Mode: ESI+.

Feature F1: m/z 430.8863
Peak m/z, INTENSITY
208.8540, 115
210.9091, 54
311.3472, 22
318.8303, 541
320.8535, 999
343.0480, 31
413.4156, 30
Likely inorganic or metal-containing ion. RT 76.6 min.

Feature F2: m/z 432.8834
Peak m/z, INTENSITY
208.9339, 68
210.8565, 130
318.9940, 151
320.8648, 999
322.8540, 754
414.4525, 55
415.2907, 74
Likely inorganic or metal-containing ion. RT 76.7 min.

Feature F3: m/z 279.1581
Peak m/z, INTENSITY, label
95.0855, 386, C7H11+ loss of C9H12O4
109.1010, 368, C8H13+ loss of C8H10O4
121.1010, 278, C9H13+ loss of C7H10O4
123.0808, 173, C8H11O+ loss of C8H12O3
123.1172, 187, C9H15+ loss of C7H8O4
135.1172, 196, C10H15+ loss of C6H8O4
137.0954, 176, C9H13O+ loss of C7H10O3
149.0230, 999, C8H5O3+ loss of C8H18O
201.0453, 228, 
261.2212, 256, 
Ion C16H23O4+, likely [M+H]+ of C16H22O4; structure open. Class: Benzene and substituted derivatives. RT 76.7 min.
Candidates for C16H22O4 [M+H]+, with the chance of each: Dibutyl phthalate, CCCCOC(=O)c1ccccc1C(=O)OCCCC: 0.20; Diisobutyl phthalate, CC(C)COC(=O)c1ccccc1C(=O)OCC(C)C: 0.11; MEHP, CCCCC(CC)COC(=O)c1ccccc1C(=O)O: 0.06; Octyl hydrogen phthalate, CCCCCCCCOC(=O)c1ccccc1C(=O)O: 0.04; none of these: 0.59

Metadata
Organism or sample type: Mus musculus
MS platform: LTQ Orbitrap Velos
Study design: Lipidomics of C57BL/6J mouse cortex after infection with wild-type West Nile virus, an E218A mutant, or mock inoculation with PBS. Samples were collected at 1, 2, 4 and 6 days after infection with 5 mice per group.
Sample: time: 1 days; extract: MPLEx chloroform/methanol, lipid phase; material: brain cortex; treatment: wild-type West Nile virus; method: LC-MS/MS lipidomics, positive mode, C18 150 mm; strain: C57BL/6J
Study: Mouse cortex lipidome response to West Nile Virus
